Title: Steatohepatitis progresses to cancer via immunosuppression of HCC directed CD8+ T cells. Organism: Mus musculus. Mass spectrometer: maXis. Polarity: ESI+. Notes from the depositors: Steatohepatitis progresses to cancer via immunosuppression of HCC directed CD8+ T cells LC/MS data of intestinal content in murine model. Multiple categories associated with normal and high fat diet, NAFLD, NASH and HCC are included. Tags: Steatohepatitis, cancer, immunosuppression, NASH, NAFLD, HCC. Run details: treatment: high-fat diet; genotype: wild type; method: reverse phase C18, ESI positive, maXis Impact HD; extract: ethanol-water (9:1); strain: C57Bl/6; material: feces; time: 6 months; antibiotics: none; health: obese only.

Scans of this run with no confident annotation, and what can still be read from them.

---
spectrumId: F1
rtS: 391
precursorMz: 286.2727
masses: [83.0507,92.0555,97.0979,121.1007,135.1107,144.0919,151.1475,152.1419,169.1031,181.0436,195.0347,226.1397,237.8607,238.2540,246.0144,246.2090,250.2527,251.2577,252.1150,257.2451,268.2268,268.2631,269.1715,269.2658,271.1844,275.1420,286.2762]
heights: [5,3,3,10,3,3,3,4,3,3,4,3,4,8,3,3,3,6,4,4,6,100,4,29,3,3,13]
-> C17H36NO2+; most likely C17H35NO2 as [M+H]+. No structure assigned. A better scan would help confirm this. Estimated probability 0.78.
Peaks:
- 286.2762 precursor
- 268.2631 C17H34NO+
- 121.1007 C9H13+

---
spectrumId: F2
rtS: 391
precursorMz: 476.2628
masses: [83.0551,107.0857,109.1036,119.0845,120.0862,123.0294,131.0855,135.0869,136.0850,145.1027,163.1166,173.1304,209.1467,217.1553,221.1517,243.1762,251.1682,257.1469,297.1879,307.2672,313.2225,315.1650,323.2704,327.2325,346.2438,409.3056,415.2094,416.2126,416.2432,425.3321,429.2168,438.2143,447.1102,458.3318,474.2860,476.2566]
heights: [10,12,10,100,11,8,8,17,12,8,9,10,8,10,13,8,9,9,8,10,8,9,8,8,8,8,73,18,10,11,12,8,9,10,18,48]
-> Best ion formula, uncertain: C26H38NO7+. Estimated probability 0.58.
Peaks:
- 416.2432 C24H34NO5+
- 415.2094 C24H31O6+
- 327.2325 C22H31O2+
- 131.0855 C10H11+
- 123.0294 C3H7O5+
- 119.0845 C9H11+
- 107.0857 C8H11+

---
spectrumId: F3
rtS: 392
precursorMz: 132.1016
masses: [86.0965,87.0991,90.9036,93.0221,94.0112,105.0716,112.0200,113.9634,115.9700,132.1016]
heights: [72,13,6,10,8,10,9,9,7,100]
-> C6H14NO2+; most likely C6H13NO2 as [M+H]+. No structure assigned. A better scan would help confirm this. Estimated probability 0.92.
Peaks:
- 132.1016 precursor
- 86.0965 C5H12N+
Possible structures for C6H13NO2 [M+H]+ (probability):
- Isoleucine, CCC(C)C(N)C(=O)O 0.19
- Leucine, CC(C)CC(N)C(=O)O 0.05
- something else 0.76

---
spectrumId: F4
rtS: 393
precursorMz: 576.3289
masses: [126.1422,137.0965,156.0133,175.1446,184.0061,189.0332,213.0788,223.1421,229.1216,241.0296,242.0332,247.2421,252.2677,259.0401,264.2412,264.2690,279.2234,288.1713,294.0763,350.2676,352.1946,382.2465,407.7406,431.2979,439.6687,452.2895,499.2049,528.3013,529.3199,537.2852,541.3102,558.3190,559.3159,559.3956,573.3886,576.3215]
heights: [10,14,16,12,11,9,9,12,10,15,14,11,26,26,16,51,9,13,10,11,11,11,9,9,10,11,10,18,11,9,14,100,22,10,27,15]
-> Precursor loses H2O to 558.3190. Low-mass fragments fit 137.0965 C9H13O+.

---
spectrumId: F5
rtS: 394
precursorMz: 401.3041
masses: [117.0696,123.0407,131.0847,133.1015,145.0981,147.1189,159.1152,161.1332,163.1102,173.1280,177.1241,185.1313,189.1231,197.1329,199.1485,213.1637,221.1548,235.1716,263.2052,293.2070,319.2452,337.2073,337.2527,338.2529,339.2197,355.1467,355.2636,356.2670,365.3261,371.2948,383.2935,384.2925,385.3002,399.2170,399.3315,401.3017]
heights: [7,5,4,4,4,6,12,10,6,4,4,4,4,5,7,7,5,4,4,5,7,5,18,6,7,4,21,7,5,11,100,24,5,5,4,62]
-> Ion formula C26H41O3+; adduct and structure open. A better scan would help confirm this. Estimated probability 0.96.
Peaks:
- 401.3017 precursor
- 383.2935 C26H39O2+
- 371.2948 C25H39O2+
- 355.2636 C24H35O2+
- 337.2527 C24H33O+
- 213.1637 C16H21+
- 199.1485 C15H19+
- 197.1329 C15H17+
- 133.1015 C10H13+
- 117.0696 C9H9+

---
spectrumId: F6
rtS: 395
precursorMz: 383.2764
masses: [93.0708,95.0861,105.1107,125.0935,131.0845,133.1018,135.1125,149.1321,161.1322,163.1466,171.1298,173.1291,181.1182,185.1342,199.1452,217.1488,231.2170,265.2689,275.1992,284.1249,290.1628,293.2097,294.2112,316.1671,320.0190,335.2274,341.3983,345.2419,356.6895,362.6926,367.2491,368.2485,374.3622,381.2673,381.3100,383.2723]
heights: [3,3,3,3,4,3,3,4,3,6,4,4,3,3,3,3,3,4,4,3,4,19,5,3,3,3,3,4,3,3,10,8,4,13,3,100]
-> Low-mass fragments fit 161.1322 C12H17+, 149.1321 C11H17+, 135.1125 C5H15N2O2+, 131.0845 C10H11+, 95.0861 C7H11+.

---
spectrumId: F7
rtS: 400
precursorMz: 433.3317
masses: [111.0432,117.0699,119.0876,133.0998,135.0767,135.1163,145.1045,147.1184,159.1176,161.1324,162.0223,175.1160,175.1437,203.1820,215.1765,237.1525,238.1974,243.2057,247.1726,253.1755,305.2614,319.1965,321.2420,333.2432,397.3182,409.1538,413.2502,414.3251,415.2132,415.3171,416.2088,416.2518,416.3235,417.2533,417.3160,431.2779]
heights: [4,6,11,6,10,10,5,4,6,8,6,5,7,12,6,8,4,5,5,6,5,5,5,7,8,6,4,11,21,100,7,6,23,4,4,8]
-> Best ion formula, uncertain: C27H45O4+.

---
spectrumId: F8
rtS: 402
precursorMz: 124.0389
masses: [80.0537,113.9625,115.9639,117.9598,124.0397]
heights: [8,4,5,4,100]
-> Ion formula C6H6NO2+; adduct and structure open.

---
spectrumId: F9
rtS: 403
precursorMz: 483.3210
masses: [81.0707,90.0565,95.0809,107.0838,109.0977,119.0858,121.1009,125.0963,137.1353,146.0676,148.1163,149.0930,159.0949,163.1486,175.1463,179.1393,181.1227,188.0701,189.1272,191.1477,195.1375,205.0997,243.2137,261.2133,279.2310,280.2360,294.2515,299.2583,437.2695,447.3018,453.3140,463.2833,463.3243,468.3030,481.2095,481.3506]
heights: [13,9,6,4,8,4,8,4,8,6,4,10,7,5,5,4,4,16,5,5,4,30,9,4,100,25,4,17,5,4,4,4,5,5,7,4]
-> Low-mass fragments fit 163.1486 C12H19+, 121.1009 C9H13+.

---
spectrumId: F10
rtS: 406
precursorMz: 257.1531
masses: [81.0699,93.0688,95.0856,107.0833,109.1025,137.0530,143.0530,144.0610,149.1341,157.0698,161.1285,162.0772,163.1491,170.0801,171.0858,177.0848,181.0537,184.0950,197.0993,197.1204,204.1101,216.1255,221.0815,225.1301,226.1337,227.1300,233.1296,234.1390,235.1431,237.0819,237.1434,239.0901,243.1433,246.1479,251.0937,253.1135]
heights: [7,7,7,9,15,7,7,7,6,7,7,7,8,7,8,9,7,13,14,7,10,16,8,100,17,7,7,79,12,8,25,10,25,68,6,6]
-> Low-mass fragments fit 95.0856 C7H11+, 93.0688 C7H9+, 81.0699 C6H9+.

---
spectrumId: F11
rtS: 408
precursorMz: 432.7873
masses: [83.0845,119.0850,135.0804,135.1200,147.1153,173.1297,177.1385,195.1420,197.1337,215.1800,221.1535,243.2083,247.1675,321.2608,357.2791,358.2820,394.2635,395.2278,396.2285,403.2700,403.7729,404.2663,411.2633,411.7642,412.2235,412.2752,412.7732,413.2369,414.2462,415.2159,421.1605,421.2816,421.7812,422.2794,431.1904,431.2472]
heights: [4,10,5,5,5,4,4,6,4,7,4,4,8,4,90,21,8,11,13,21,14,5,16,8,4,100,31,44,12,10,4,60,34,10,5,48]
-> Low-mass fragments fit 135.0804 C9H11O+, 119.0850 C9H11+.

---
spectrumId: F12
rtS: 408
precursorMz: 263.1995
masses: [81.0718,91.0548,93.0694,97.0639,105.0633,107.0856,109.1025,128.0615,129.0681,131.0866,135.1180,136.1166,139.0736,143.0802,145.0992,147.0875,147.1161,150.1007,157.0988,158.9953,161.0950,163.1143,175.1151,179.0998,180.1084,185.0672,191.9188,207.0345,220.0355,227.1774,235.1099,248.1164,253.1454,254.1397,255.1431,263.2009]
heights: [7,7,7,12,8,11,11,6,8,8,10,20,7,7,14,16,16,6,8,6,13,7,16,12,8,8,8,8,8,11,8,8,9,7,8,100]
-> Ion formula C17H27O2+; adduct and structure open.

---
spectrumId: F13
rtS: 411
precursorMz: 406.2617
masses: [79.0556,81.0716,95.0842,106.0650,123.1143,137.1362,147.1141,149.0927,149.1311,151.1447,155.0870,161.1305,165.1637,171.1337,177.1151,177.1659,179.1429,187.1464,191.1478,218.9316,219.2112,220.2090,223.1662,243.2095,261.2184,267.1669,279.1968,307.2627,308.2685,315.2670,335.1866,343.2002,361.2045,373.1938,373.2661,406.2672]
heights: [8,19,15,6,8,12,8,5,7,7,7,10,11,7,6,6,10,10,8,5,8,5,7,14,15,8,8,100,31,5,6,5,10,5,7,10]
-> Best ion formula, uncertain: C20H40NO5S+. Estimated probability 0.57.
Peaks:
- 361.2045 C18H33O5S+
- 335.1866 C16H31O5S+
- 307.2627 C20H35O2+
- 279.1968 C14H31O3S+
- 243.2095 C18H27+
- 219.2112 C16H27+
- 179.1429 C12H19O+
- 165.1637 C12H21+
- 149.1311 C11H17+
- 106.0650 C7H8N+

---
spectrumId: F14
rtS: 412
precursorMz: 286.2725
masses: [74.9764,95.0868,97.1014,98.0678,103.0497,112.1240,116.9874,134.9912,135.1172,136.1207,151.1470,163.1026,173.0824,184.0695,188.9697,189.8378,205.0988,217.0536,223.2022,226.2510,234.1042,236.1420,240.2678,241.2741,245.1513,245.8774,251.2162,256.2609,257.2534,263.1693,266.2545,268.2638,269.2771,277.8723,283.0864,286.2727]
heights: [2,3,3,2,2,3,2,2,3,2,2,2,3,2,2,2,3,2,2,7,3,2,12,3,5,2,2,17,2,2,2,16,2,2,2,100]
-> Ion formula C17H36NO2+; adduct and structure open.

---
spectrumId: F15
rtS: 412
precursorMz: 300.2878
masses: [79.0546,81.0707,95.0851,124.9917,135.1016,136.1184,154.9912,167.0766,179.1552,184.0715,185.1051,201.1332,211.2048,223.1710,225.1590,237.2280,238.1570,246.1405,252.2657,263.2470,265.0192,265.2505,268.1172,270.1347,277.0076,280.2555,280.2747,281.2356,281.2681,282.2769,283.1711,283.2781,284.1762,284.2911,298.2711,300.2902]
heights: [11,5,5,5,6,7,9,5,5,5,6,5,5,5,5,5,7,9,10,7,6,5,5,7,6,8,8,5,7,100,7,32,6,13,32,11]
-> Best ion formula, uncertain: C18H38NO2+. Estimated probability 0.86.
Peaks:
- 300.2902 precursor
- 282.2769 C18H36NO+
- 265.2505 C18H33O+
- 211.2048 C14H27O+
- 95.0851 C7H11+
- 79.0546 C6H7+

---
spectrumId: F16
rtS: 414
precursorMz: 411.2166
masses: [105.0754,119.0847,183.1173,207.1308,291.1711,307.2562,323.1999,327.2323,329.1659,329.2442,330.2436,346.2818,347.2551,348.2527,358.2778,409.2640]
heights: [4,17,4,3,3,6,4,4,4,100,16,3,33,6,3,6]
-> C20H36NaO5S+; most likely C20H36O5S as [M+Na]+. No structure assigned. Class: Fatty Acyls. Estimated probability 0.85.
Peaks:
- 347.2551 C20H36NaO3+
- 329.2442 C20H34NaO2+
- 327.2323 C17H36NaO2S+
- 119.0847 C9H11+
